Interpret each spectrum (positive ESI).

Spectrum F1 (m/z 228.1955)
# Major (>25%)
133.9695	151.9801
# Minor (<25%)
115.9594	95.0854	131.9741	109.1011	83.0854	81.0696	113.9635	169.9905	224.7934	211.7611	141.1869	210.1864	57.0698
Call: Best ion formula, uncertain: C13H26NO2+. This spectrum alone may not be enough to confirm it. Much of the strong signal is not assigned to this ion. Eluted at 7.3 min.

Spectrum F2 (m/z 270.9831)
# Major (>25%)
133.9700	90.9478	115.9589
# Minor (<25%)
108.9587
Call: Likely inorganic or metal-containing ion. (p = 0.65). Eluted at 7.3 min.

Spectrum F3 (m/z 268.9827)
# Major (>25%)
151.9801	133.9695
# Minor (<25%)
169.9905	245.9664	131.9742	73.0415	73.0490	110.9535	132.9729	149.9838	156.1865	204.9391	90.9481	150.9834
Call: Likely inorganic or metal-containing ion. (p = 0.80). Eluted at 7.3 min.

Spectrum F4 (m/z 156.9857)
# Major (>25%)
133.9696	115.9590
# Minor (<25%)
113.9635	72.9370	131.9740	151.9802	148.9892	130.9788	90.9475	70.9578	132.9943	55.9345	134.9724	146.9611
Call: Likely inorganic or metal-containing ion. (p = 0.80). Eluted at 7.3 min.

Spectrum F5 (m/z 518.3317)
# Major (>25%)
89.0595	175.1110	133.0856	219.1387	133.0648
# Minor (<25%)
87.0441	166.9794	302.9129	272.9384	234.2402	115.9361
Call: Fragments with one fitting formula: 133.0856 C6H13O3+, 89.0595 C4H9O2+, 87.0441 C4H7O2+. Possible markers: 133.0856 (polyethylene glycol unit), 89.0595 (polyethylene glycol unit). Eluted at 7.4 min.

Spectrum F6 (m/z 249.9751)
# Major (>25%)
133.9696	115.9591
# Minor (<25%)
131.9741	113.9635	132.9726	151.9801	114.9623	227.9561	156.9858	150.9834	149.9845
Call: Likely inorganic or metal-containing ion. (p = 0.80). Eluted at 7.4 min.

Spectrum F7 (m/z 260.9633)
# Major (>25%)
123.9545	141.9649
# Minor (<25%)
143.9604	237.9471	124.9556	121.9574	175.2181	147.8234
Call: Likely inorganic or metal-containing ion. (p = 0.80). Eluted at 7.4 min.

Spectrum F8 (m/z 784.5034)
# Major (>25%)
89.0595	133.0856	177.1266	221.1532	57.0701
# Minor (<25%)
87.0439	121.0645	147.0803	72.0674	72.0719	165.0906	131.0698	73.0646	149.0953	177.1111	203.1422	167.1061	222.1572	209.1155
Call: Fragments with one fitting formula: 165.0906 C10H13O2+, 133.0856 C6H13O3+, 131.0698 C6H11O3+, 121.0645 C8H9O+, 89.0595 C4H9O2+, 87.0439 C4H7O2+, 73.0646 C4H9O+, 57.0701 C4H9+. Possible markers: 133.0856 (polyethylene glycol unit), 89.0595 (polyethylene glycol unit). Eluted at 7.5 min.

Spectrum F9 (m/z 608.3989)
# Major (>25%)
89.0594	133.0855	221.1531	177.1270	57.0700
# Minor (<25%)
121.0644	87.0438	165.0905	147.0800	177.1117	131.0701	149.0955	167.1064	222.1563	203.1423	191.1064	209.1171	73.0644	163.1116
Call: [M+NH4]+ of C30H54O11; a weak lead is CCCCc1ccc(OCCOCCOCCOCCOCCOCCOCCOCCOCCOCCO)cc1 or something close to it. Class: Benzene and substituted derivatives. (p = 0.52). Eluted at 7.5 min.
Possible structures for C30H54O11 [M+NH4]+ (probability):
  CCCCc1ccc(OCCOCCOCCOCCOCCOCCOCCOCCOCCOCCO)cc1: 0.24
  CC(C)(C)c1ccc(OCCOCCOCCOCCOCCOCCOCCOCCOCCOCCO)cc1 (in silico): 0.09
  something else: 0.67

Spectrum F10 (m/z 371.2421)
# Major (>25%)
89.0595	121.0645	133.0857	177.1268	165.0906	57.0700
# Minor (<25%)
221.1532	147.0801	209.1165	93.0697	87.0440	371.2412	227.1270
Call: Best ion formula, uncertain: C20H35O6+. (p = 0.84). Eluted at 7.6 min.

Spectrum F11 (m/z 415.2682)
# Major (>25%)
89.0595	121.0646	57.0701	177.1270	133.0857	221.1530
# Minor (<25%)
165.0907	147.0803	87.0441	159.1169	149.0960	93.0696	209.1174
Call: Best ion formula, uncertain: C22H39O7+. (p = 0.81). Eluted at 7.6 min.
Possible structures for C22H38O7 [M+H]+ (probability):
  CCCCOCCOCCOCCOCCOCCOCCOc1ccccc1: 0.14
  something else: 0.86

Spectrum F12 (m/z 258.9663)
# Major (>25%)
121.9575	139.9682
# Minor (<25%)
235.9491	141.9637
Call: Likely inorganic or metal-containing ion. (p = 0.80). Eluted at 7.6 min.

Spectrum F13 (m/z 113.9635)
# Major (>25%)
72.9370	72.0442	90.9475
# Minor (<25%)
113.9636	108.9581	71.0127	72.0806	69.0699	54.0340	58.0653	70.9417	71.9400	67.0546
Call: Likely inorganic or metal-containing ion. (p = 0.80). Eluted at 7.6 min.

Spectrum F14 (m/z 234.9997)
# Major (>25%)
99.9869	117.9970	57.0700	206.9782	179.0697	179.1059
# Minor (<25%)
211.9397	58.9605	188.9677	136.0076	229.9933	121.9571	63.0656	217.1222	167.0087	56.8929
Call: Likely inorganic or metal-containing ion. A better scan would help confirm this. (p = 0.78). Eluted at 7.6 min.

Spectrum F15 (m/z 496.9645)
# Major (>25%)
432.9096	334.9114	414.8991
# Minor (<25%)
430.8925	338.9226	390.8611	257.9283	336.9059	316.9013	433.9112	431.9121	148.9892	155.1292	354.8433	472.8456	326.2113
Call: Likely inorganic or metal-containing ion. (p = 0.80). Eluted at 7.7 min.

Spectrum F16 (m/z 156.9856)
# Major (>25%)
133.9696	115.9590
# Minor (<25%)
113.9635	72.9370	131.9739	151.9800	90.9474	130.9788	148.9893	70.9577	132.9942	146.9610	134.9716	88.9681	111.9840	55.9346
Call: Likely inorganic or metal-containing ion. (p = 0.80). Eluted at 7.7 min.

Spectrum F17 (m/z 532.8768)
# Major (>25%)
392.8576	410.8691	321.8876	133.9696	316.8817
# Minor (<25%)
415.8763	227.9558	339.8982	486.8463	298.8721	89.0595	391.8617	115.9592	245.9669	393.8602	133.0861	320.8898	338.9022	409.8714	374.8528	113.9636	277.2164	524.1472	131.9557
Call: Likely inorganic or metal-containing ion. (p = 0.80). Eluted at 7.7 min.

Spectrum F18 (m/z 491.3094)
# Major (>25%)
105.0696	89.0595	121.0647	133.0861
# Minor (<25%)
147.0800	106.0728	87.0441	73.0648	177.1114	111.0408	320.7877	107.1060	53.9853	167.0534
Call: Fragments with one fitting formula: 121.0647 C8H9O+, 105.0696 C8H9+, 89.0595 C4H9O2+. Possible markers: 89.0595 (polyethylene glycol unit). Eluted at 7.7 min.

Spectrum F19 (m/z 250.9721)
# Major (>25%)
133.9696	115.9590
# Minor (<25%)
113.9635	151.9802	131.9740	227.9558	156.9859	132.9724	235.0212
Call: Likely inorganic or metal-containing ion. (p = 0.80). Eluted at 7.7 min.

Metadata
Organism: Staphylococcus aureus
Acquired on: Q Exactive Plus
Sample: material: purified lipoprotein Lpl1 tryptic digest; extract: trypsin digest in MeOH/H2O 1:1; strain: SA113
Title: Staphylococcus aureus lipopeptides
Tags: Staphylococcus aureus, lipopeptides, septic arthritis
